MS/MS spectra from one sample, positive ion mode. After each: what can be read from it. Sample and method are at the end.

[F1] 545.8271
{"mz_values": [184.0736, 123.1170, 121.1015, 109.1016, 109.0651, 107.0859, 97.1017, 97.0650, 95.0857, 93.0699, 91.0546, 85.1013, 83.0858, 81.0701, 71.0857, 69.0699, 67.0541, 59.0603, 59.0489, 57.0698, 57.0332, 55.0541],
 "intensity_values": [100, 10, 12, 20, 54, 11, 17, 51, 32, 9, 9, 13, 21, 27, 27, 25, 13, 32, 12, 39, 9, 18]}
Fragments with one fitting formula: 123.1170 C9H15+, 121.1015 C9H13+, 109.1016 C8H13+, 109.0651 C7H9O+, 107.0859 C8H11+, 97.1017 C7H13+, 97.0650 C6H9O+, 95.0857 C7H11+, 93.0699 C7H9+, 91.0546 C7H7+, 85.1013 C6H13+, 83.0858 C6H11+, 81.0701 C6H9+, 71.0857 C5H11+, 69.0699 C5H9+, 67.0541 C5H7+, 59.0603 C2H7N2+, 59.0489 C3H7O+, 57.0698 C4H9+, 57.0332 C3H5O+, 55.0541 C4H7+. Eluted at 16.3 min.

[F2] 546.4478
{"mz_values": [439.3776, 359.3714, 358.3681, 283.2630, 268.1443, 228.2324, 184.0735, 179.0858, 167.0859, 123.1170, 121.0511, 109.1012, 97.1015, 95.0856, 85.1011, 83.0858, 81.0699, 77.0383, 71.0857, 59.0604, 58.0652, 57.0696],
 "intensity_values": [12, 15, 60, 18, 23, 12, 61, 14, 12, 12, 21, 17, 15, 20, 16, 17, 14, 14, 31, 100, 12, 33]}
Fragments with one fitting formula: 167.0859 C13H11+, 123.1170 C9H15+, 109.1012 C8H13+, 97.1015 C7H13+, 95.0856 C7H11+, 85.1011 C6H13+, 83.0858 C6H11+, 81.0699 C6H9+, 77.0383 C6H5+, 71.0857 C5H11+, 59.0604 C2H7N2+, 58.0652 C3H8N+, 57.0696 C4H9+. Eluted at 16.6 min.

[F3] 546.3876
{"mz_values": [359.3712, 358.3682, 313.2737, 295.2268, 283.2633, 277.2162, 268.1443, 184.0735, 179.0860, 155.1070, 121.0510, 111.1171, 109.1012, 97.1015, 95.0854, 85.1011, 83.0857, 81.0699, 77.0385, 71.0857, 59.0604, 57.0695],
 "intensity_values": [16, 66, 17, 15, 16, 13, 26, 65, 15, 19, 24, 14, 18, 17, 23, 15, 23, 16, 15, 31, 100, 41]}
Tentative formulas, best first: C29H53N3NaO5+ (91% of fragment height). Fragments with one fitting formula: 155.1070 C9H15O2+, 111.1171 C8H15+, 109.1012 C8H13+, 97.1015 C7H13+, 95.0854 C7H11+, 85.1011 C6H13+, 83.0857 C6H11+, 81.0699 C6H9+, 77.0385 C6H5+, 71.0857 C5H11+, 59.0604 C2H7N2+, 57.0695 C4H9+. Eluted at 16.5 min.

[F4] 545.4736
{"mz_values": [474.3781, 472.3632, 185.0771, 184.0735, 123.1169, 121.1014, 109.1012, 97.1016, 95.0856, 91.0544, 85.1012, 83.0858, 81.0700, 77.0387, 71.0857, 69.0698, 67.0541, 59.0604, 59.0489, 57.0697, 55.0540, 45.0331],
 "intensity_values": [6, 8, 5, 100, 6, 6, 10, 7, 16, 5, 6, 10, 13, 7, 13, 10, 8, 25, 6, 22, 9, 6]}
Fragments with one fitting formula: 123.1169 C9H15+, 121.1014 C9H13+, 109.1012 C8H13+, 97.1016 C7H13+, 95.0856 C7H11+, 91.0544 C7H7+, 85.1012 C6H13+, 83.0858 C6H11+, 81.0700 C6H9+, 77.0387 C6H5+, 71.0857 C5H11+, 69.0698 C5H9+, 67.0541 C5H7+, 59.0604 C2H7N2+, 59.0489 C3H7O+, 57.0697 C4H9+, 55.0540 C4H7+, 45.0331 C2H5O+. Eluted at 16.6 min.

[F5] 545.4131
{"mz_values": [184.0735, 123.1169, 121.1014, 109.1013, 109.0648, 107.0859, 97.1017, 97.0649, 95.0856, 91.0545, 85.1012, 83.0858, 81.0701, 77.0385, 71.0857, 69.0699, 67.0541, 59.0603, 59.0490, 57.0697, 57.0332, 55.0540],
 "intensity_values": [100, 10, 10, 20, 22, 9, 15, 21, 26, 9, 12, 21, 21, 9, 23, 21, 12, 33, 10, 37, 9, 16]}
Fragments with one fitting formula: 123.1169 C9H15+, 121.1014 C9H13+, 109.1013 C8H13+, 109.0648 C7H9O+, 107.0859 C8H11+, 97.1017 C7H13+, 97.0649 C6H9O+, 95.0856 C7H11+, 91.0545 C7H7+, 85.1012 C6H13+, 83.0858 C6H11+, 81.0701 C6H9+, 77.0385 C6H5+, 71.0857 C5H11+, 69.0699 C5H9+, 67.0541 C5H7+, 59.0603 C2H7N2+, 59.0490 C3H7O+, 57.0697 C4H9+, 57.0332 C3H5O+, 55.0540 C4H7+. Eluted at 16.3 min.

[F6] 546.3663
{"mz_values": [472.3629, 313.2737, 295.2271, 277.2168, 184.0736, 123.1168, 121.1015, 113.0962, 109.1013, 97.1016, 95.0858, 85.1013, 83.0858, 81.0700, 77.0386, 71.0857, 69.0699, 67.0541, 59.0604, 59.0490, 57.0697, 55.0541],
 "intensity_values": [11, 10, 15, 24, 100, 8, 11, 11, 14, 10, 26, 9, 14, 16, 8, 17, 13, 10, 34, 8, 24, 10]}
Fragments with one fitting formula: 123.1168 C9H15+, 121.1015 C9H13+, 113.0962 C7H13O+, 109.1013 C8H13+, 97.1016 C7H13+, 95.0858 C7H11+, 85.1013 C6H13+, 83.0858 C6H11+, 81.0700 C6H9+, 77.0386 C6H5+, 71.0857 C5H11+, 69.0699 C5H9+, 67.0541 C5H7+, 59.0604 C2H7N2+, 59.0490 C3H7O+, 57.0697 C4H9+, 55.0541 C4H7+. Eluted at 16.5 min.

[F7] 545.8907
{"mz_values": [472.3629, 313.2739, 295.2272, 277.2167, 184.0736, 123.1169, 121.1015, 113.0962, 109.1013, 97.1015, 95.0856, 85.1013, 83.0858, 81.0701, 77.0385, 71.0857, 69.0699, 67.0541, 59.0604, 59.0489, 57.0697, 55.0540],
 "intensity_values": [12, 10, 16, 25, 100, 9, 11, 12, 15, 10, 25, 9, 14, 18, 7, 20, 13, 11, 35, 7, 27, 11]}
Fragments with one fitting formula: 123.1169 C9H15+, 121.1015 C9H13+, 113.0962 C7H13O+, 109.1013 C8H13+, 97.1015 C7H13+, 95.0856 C7H11+, 85.1013 C6H13+, 83.0858 C6H11+, 81.0701 C6H9+, 77.0385 C6H5+, 71.0857 C5H11+, 69.0699 C5H9+, 67.0541 C5H7+, 59.0604 C2H7N2+, 59.0489 C3H7O+, 57.0697 C4H9+, 55.0540 C4H7+. Eluted at 16.5 min.

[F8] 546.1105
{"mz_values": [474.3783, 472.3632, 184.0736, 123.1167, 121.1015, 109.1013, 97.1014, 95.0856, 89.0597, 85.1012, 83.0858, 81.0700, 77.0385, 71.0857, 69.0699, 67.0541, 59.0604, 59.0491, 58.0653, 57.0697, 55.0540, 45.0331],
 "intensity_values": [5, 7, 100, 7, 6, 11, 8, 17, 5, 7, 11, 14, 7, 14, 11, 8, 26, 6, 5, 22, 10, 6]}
Fragments with one fitting formula: 123.1167 C9H15+, 121.1015 C9H13+, 109.1013 C8H13+, 97.1014 C7H13+, 95.0856 C7H11+, 89.0597 C4H9O2+, 85.1012 C6H13+, 83.0858 C6H11+, 81.0700 C6H9+, 77.0385 C6H5+, 71.0857 C5H11+, 69.0699 C5H9+, 67.0541 C5H7+, 59.0604 C2H7N2+, 59.0491 C3H7O+, 58.0653 C3H8N+, 57.0697 C4H9+, 55.0540 C4H7+, 45.0331 C2H5O+. Eluted at 16.6 min.

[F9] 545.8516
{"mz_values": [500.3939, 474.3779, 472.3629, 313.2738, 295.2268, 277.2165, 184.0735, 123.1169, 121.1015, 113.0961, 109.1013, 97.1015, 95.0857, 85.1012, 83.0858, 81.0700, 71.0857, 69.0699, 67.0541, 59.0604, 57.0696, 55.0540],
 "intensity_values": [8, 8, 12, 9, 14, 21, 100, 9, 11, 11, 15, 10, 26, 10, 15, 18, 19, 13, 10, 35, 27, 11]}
Fragments with one fitting formula: 123.1169 C9H15+, 121.1015 C9H13+, 113.0961 C7H13O+, 109.1013 C8H13+, 97.1015 C7H13+, 95.0857 C7H11+, 85.1012 C6H13+, 83.0858 C6H11+, 81.0700 C6H9+, 71.0857 C5H11+, 69.0699 C5H9+, 67.0541 C5H7+, 59.0604 C2H7N2+, 57.0696 C4H9+, 55.0540 C4H7+. Eluted at 16.5 min.

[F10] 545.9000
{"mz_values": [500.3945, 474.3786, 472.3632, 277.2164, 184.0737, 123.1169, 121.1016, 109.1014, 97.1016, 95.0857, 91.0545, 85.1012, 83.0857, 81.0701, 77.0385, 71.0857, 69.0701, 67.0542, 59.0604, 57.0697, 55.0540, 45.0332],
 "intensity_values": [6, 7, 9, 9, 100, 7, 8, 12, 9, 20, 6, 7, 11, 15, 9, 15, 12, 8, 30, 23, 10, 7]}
Fragments with one fitting formula: 123.1169 C9H15+, 121.1016 C9H13+, 109.1014 C8H13+, 97.1016 C7H13+, 95.0857 C7H11+, 91.0545 C7H7+, 85.1012 C6H13+, 83.0857 C6H11+, 81.0701 C6H9+, 77.0385 C6H5+, 71.0857 C5H11+, 69.0701 C5H9+, 67.0542 C5H7+, 59.0604 C2H7N2+, 57.0697 C4H9+, 55.0540 C4H7+, 45.0332 C2H5O+. Eluted at 16.6 min.

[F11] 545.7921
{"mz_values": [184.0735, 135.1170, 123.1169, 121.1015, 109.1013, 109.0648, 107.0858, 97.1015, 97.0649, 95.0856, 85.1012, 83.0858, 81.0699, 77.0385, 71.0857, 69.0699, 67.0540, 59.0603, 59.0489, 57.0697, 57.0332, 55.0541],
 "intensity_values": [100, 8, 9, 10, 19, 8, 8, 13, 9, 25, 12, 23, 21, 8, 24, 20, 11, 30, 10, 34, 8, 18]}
Fragments with one fitting formula: 135.1170 C10H15+, 123.1169 C9H15+, 121.1015 C9H13+, 109.1013 C8H13+, 109.0648 C7H9O+, 107.0858 C8H11+, 97.1015 C7H13+, 97.0649 C6H9O+, 95.0856 C7H11+, 85.1012 C6H13+, 83.0858 C6H11+, 81.0699 C6H9+, 77.0385 C6H5+, 71.0857 C5H11+, 69.0699 C5H9+, 67.0540 C5H7+, 59.0603 C2H7N2+, 59.0489 C3H7O+, 57.0697 C4H9+, 57.0332 C3H5O+, 55.0541 C4H7+. Eluted at 16.3 min.

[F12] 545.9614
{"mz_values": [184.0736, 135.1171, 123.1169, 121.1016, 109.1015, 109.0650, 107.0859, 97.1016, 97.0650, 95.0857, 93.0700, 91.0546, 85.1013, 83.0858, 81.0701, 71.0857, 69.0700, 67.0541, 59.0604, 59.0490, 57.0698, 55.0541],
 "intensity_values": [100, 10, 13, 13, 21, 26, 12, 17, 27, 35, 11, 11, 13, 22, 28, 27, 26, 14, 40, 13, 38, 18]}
Fragments with one fitting formula: 135.1171 C10H15+, 123.1169 C9H15+, 121.1016 C9H13+, 109.1015 C8H13+, 109.0650 C7H9O+, 107.0859 C8H11+, 97.1016 C7H13+, 97.0650 C6H9O+, 95.0857 C7H11+, 93.0700 C7H9+, 91.0546 C7H7+, 85.1013 C6H13+, 83.0858 C6H11+, 81.0701 C6H9+, 71.0857 C5H11+, 69.0700 C5H9+, 67.0541 C5H7+, 59.0604 C2H7N2+, 59.0490 C3H7O+, 57.0698 C4H9+, 55.0541 C4H7+. Eluted at 16.2 min.

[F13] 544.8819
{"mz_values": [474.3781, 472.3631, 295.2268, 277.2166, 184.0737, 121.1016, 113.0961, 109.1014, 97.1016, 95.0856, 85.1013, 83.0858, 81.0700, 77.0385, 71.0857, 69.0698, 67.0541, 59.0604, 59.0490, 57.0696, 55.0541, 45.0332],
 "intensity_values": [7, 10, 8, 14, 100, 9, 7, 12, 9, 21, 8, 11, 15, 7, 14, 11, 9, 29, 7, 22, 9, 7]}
Fragments with one fitting formula: 121.1016 C9H13+, 113.0961 C7H13O+, 109.1014 C8H13+, 97.1016 C7H13+, 95.0856 C7H11+, 85.1013 C6H13+, 83.0858 C6H11+, 81.0700 C6H9+, 77.0385 C6H5+, 71.0857 C5H11+, 69.0698 C5H9+, 67.0541 C5H7+, 59.0604 C2H7N2+, 59.0490 C3H7O+, 57.0696 C4H9+, 55.0541 C4H7+, 45.0332 C2H5O+. Eluted at 16.6 min.

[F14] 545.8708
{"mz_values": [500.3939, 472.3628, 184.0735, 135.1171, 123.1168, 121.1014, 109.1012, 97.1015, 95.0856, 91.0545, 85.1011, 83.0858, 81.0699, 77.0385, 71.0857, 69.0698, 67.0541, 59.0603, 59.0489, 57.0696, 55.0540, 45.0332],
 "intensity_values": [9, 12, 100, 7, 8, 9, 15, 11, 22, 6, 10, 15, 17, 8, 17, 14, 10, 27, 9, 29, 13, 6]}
Fragments with one fitting formula: 135.1171 C10H15+, 123.1168 C9H15+, 121.1014 C9H13+, 109.1012 C8H13+, 97.1015 C7H13+, 95.0856 C7H11+, 91.0545 C7H7+, 85.1011 C6H13+, 83.0858 C6H11+, 81.0699 C6H9+, 77.0385 C6H5+, 71.0857 C5H11+, 69.0698 C5H9+, 67.0541 C5H7+, 59.0603 C2H7N2+, 59.0489 C3H7O+, 57.0696 C4H9+, 55.0540 C4H7+, 45.0332 C2H5O+. Eluted at 16.4 min.

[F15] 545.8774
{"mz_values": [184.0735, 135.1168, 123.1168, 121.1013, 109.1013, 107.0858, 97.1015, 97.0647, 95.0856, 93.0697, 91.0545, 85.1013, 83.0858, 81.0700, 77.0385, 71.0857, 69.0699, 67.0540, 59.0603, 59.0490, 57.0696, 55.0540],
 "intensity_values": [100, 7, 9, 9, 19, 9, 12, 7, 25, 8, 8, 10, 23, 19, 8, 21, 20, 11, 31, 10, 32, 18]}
Fragments with one fitting formula: 135.1168 C10H15+, 123.1168 C9H15+, 121.1013 C9H13+, 109.1013 C8H13+, 107.0858 C8H11+, 97.1015 C7H13+, 97.0647 C6H9O+, 95.0856 C7H11+, 93.0697 C7H9+, 91.0545 C7H7+, 85.1013 C6H13+, 83.0858 C6H11+, 81.0700 C6H9+, 77.0385 C6H5+, 71.0857 C5H11+, 69.0699 C5H9+, 67.0540 C5H7+, 59.0603 C2H7N2+, 59.0490 C3H7O+, 57.0696 C4H9+, 55.0540 C4H7+. Eluted at 16.3 min.

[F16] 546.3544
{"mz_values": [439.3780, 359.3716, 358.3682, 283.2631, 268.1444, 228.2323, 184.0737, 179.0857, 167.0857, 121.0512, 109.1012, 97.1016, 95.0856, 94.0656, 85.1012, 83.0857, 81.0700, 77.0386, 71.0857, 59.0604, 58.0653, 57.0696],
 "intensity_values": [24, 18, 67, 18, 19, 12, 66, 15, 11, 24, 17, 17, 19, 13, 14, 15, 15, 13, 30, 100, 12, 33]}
Fragments with one fitting formula: 109.1012 C8H13+, 97.1016 C7H13+, 95.0856 C7H11+, 94.0656 C6H8N+, 85.1012 C6H13+, 83.0857 C6H11+, 81.0700 C6H9+, 77.0386 C6H5+, 71.0857 C5H11+, 59.0604 C2H7N2+, 58.0653 C3H8N+, 57.0696 C4H9+. Eluted at 16.6 min.

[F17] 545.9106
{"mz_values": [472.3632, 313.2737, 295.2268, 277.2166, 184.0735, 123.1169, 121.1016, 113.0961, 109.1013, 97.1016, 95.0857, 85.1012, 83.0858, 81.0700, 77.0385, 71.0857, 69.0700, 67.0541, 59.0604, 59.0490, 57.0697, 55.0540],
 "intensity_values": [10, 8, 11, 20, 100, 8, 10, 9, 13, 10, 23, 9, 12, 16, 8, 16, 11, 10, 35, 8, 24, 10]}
Fragments with one fitting formula: 123.1169 C9H15+, 121.1016 C9H13+, 113.0961 C7H13O+, 109.1013 C8H13+, 97.1016 C7H13+, 95.0857 C7H11+, 85.1012 C6H13+, 83.0858 C6H11+, 81.0700 C6H9+, 77.0385 C6H5+, 71.0857 C5H11+, 69.0700 C5H9+, 67.0541 C5H7+, 59.0604 C2H7N2+, 59.0490 C3H7O+, 57.0697 C4H9+, 55.0540 C4H7+. Eluted at 16.5 min.

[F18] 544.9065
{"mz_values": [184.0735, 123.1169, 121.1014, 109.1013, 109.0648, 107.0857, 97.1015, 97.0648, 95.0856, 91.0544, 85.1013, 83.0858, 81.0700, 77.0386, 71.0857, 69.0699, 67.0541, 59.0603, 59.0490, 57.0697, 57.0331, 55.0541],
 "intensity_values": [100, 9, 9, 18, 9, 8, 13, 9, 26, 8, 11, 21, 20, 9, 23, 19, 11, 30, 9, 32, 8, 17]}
Fragments with one fitting formula: 123.1169 C9H15+, 121.1014 C9H13+, 109.1013 C8H13+, 109.0648 C7H9O+, 107.0857 C8H11+, 97.1015 C7H13+, 97.0648 C6H9O+, 95.0856 C7H11+, 91.0544 C7H7+, 85.1013 C6H13+, 83.0858 C6H11+, 81.0700 C6H9+, 77.0386 C6H5+, 71.0857 C5H11+, 69.0699 C5H9+, 67.0541 C5H7+, 59.0603 C2H7N2+, 59.0490 C3H7O+, 57.0697 C4H9+, 57.0331 C3H5O+, 55.0541 C4H7+. Eluted at 16.3 min.

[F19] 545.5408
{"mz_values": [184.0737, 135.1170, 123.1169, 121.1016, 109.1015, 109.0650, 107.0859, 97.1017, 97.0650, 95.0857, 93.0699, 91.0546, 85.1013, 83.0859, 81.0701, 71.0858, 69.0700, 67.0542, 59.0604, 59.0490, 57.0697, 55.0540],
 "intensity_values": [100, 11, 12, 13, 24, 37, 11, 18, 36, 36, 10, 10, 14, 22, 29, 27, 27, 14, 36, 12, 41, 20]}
Fragments with one fitting formula: 135.1170 C10H15+, 123.1169 C9H15+, 121.1016 C9H13+, 109.1015 C8H13+, 109.0650 C7H9O+, 107.0859 C8H11+, 97.1017 C7H13+, 97.0650 C6H9O+, 95.0857 C7H11+, 93.0699 C7H9+, 91.0546 C7H7+, 85.1013 C6H13+, 83.0859 C6H11+, 81.0701 C6H9+, 71.0858 C5H11+, 69.0700 C5H9+, 67.0542 C5H7+, 59.0604 C2H7N2+, 59.0490 C3H7O+, 57.0697 C4H9+, 55.0540 C4H7+. Eluted at 16.2 min.

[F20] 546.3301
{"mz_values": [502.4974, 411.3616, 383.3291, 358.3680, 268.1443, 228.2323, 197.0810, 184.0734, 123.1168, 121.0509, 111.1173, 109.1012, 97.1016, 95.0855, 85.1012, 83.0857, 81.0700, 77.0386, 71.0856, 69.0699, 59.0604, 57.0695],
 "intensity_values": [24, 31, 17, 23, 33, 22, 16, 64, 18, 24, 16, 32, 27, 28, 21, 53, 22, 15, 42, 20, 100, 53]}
Fragments with one fitting formula: 123.1168 C9H15+, 111.1173 C8H15+, 109.1012 C8H13+, 97.1016 C7H13+, 95.0855 C7H11+, 85.1012 C6H13+, 83.0857 C6H11+, 81.0700 C6H9+, 77.0386 C6H5+, 71.0856 C5H11+, 69.0699 C5H9+, 59.0604 C2H7N2+, 57.0695 C4H9+. Eluted at 16.4 min.

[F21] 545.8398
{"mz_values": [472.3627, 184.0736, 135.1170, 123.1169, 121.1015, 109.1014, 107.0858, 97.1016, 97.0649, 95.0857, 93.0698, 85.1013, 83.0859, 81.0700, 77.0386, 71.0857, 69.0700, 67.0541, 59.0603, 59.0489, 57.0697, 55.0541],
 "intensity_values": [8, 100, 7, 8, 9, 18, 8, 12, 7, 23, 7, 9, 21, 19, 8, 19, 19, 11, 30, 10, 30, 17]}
Fragments with one fitting formula: 135.1170 C10H15+, 123.1169 C9H15+, 121.1015 C9H13+, 109.1014 C8H13+, 107.0858 C8H11+, 97.1016 C7H13+, 97.0649 C6H9O+, 95.0857 C7H11+, 93.0698 C7H9+, 85.1013 C6H13+, 83.0859 C6H11+, 81.0700 C6H9+, 77.0386 C6H5+, 71.0857 C5H11+, 69.0700 C5H9+, 67.0541 C5H7+, 59.0603 C2H7N2+, 59.0489 C3H7O+, 57.0697 C4H9+, 55.0541 C4H7+. Eluted at 16.4 min.

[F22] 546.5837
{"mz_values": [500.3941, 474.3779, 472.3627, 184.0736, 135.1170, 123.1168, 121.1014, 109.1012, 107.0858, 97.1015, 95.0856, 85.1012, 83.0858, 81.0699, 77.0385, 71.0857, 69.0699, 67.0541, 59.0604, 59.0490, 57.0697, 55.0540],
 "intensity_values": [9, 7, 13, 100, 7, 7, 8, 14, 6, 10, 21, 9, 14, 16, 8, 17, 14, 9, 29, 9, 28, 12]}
Fragments with one fitting formula: 135.1170 C10H15+, 123.1168 C9H15+, 121.1014 C9H13+, 109.1012 C8H13+, 107.0858 C8H11+, 97.1015 C7H13+, 95.0856 C7H11+, 85.1012 C6H13+, 83.0858 C6H11+, 81.0699 C6H9+, 77.0385 C6H5+, 71.0857 C5H11+, 69.0699 C5H9+, 67.0541 C5H7+, 59.0604 C2H7N2+, 59.0490 C3H7O+, 57.0697 C4H9+, 55.0540 C4H7+. Eluted at 16.4 min.

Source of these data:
Source given for the study: Water
Study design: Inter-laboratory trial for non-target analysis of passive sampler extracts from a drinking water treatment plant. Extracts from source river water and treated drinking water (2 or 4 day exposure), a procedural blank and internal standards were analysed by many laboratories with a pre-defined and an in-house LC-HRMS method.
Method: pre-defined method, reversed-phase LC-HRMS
Material: river water passive sampler extract
